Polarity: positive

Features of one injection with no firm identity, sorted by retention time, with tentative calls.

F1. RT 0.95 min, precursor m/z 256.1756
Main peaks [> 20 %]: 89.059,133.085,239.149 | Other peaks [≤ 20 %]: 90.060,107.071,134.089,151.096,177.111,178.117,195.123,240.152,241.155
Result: Likely pentaethylene glycol, OCCOCCOCCOCCOCCO (C10H22O6, [M+NH4]+). Class: Organooxygen compounds.
Structure candidates for C10H22O6 [M+NH4]+, most likely first: pentaethylene glycol, OCCOCCOCCOCCOCCO: 0.89; not listed: 0.11
Annotated peaks: 239.149 = C10H23O6+; 177.111 = C8H17O4+; 133.085 = C6H13O3+; 89.059 = C4H9O2+

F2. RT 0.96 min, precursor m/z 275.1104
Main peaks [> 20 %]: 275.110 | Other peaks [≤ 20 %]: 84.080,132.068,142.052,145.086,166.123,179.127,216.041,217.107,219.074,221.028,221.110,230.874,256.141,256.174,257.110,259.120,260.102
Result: Small ions: 145.086 C7H13O3+, 84.080 C5H10N+. Often a marker: 84.080 (lysine or pipecolate immonium); isomers are possible.

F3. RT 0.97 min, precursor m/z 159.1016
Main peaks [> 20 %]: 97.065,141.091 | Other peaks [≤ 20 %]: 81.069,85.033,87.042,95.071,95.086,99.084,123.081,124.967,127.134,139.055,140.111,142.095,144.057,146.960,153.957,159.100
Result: Ion formula C8H15O3+; adduct and structure open. This scan alone may not settle the call.
Annotated peaks: 159.100 = C8H15O3+ precursor; 141.091 = C8H13O2+; 123.081 = C8H11O+; 97.065 = C6H9O+; 95.086 = C7H11+; 81.069 = C6H9+

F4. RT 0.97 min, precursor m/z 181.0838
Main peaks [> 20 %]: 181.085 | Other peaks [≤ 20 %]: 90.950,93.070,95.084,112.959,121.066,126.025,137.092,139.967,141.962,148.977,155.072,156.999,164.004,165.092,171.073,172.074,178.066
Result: Ion formula probably C8H14NaO3+. This scan alone may not settle the call.

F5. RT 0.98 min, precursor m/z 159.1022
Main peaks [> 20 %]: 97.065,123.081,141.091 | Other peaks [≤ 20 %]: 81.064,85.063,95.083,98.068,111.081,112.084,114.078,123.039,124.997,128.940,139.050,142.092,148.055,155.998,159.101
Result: Ion formula probably C8H15O3+. This scan alone may not settle the call.
Annotated peaks: 159.101 = C8H15O3+ precursor; 141.091 = C8H13O2+; 123.081 = C8H11O+; 97.065 = C6H9O+

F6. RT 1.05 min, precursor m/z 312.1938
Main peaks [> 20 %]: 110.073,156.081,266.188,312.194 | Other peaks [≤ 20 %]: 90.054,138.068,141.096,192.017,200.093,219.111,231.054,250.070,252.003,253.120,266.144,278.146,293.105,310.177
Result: Losses from the precursor: CH2O2 to 266.188, C3H9N to 253.120. Small ions: 90.054 C3H8NO2+.

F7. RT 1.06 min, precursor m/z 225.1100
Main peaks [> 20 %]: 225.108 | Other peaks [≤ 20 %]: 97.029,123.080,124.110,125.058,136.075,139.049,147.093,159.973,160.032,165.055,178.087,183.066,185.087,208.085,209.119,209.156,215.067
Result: Ion formula probably C10H18NaO4+. This scan alone may not settle the call.

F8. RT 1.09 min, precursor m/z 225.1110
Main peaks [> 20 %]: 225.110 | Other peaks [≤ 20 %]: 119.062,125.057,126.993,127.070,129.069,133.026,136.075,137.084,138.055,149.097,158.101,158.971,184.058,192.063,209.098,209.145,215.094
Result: Ion formula probably C12H17O4+. This scan alone may not settle the call.

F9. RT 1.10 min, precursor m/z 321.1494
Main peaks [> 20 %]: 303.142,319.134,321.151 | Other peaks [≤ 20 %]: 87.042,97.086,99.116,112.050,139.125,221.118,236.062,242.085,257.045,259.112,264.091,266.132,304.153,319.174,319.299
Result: Small ions: 112.050 C4H6N3O+, 99.116 C7H15+.

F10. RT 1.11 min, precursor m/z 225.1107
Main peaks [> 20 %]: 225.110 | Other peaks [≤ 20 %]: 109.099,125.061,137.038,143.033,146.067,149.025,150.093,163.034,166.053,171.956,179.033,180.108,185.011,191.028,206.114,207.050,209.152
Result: Ion formula probably C10H18NaO4+. This scan alone may not settle the call.

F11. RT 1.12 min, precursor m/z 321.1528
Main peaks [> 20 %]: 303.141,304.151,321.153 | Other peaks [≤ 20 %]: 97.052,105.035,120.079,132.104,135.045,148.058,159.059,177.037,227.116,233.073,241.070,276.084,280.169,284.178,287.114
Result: Losses from the precursor: H2O to 303.141.

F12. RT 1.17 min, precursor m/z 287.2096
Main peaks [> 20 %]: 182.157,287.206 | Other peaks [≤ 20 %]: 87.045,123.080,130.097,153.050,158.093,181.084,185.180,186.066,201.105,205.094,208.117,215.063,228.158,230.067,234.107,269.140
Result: Small ions: 123.080 C8H11O+.

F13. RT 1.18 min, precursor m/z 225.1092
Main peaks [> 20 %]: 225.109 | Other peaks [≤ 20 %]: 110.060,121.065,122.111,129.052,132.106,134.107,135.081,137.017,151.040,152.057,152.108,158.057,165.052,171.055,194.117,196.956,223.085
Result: Ion formula probably C10H18NaO4+. This scan alone may not settle the call.

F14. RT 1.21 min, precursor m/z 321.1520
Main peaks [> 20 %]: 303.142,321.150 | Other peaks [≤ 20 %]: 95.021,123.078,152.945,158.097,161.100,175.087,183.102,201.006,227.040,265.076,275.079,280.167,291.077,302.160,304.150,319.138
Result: Losses from the precursor: H2O to 303.142.

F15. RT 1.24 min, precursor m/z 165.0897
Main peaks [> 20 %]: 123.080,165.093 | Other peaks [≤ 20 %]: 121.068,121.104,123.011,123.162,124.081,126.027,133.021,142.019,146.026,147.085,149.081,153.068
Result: Small ions: 123.080 C8H11O+.

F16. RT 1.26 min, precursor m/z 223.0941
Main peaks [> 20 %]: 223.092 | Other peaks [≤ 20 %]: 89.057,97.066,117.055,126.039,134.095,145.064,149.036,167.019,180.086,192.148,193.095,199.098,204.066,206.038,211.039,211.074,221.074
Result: Small ions: 117.055 C5H9O3+.

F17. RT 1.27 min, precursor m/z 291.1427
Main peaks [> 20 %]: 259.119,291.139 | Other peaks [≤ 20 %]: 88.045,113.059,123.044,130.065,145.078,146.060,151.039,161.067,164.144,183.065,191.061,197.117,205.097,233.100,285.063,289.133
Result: Small ions: 123.044 C7H7O2+.

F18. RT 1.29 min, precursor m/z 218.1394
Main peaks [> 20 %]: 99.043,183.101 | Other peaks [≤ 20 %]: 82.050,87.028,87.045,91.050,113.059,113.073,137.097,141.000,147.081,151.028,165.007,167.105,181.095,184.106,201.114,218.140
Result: Ion formula probably C10H20NO4+.
Annotated peaks: 218.140 = C10H20NO4+ precursor; 183.101 = C10H15O3+; 147.081 = C10H11O+; 113.059 = C6H9O2+

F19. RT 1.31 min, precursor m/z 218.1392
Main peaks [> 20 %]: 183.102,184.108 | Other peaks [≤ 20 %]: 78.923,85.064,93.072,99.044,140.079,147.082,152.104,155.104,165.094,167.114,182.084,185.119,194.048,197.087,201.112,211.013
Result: Ion C10H20NO4+, likely [M+NH4]+ of C10H16O4; structure open. This scan alone may not settle the call.
Structure candidates for C10H16O4 [M+NH4]+, most likely first: 6,9-dioxo-decanoic acid, CC(=O)CCC(=O)CCCCC(=O)O: 0.26; 2-[1-(carboxymethyl)cyclohexyl]acetic acid, O=C(O)CC1(CC(=O)O)CCCCC1: 0.04; not listed: 0.70
Annotated peaks: 201.112 = C10H17O4+; 183.102 = C10H15O3+; 99.044 = C5H7O2+

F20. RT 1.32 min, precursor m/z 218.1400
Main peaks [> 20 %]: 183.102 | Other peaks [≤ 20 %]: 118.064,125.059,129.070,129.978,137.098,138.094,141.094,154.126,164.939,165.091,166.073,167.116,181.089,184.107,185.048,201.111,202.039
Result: Losses from the precursor: H2O + NH3 to 183.102.

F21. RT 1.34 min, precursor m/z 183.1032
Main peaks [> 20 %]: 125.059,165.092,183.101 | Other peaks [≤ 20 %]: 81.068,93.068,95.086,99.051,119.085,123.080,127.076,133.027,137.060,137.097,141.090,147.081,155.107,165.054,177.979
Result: Ion C10H15O3+, likely [M+H]+ of C10H14O3; structure open.
Annotated peaks: 183.101 = C10H15O3+ precursor; 165.092 = C10H13O2+; 155.107 = C9H15O2+; 147.081 = C10H11O+; 141.090 = C8H13O2+; 137.097 = C9H13O+; 137.060 = C8H9O2+; 127.076 = C7H11O2+; 125.059 = C7H9O2+; 123.080 = C8H11O+; 119.085 = C9H11+; 95.086 = C7H11+

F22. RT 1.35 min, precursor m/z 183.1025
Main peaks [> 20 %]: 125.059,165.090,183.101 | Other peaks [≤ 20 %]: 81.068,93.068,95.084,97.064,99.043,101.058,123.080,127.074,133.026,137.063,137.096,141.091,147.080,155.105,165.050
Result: Ion C10H15O3+, likely [M+H]+ of C10H14O3; structure open. This scan alone may not settle the call.
Annotated peaks: 183.101 = C10H15O3+ precursor; 165.090 = C10H13O2+; 147.080 = C10H11O+; 141.091 = C8H13O2+; 137.096 = C9H13O+; 125.059 = C7H9O2+; 123.080 = C8H11O+; 97.064 = C6H9O+

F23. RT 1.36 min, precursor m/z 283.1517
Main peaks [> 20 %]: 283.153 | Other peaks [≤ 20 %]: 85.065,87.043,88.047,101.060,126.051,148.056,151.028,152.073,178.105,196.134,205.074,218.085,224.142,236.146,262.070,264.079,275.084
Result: Ion formula probably C13H24NaO5+. The call may need more than this one scan.

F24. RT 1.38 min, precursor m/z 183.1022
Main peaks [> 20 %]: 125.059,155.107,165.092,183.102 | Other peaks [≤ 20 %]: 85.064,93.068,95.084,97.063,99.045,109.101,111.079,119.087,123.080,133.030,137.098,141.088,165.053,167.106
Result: Ion formula C10H15O3+; adduct and structure open. This scan alone may not settle the call.
Annotated peaks: 183.102 = C10H15O3+ precursor; 165.092 = C10H13O2+; 155.107 = C9H15O2+; 125.059 = C7H9O2+; 123.080 = C8H11O+; 109.101 = C8H13+; 85.064 = C5H9O+

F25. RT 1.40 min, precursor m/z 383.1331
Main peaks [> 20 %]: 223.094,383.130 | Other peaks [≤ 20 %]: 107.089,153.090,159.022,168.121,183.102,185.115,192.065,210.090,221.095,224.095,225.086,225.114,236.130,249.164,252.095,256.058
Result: Ion formula probably C16H24NaO9+. This scan alone may not settle the call.
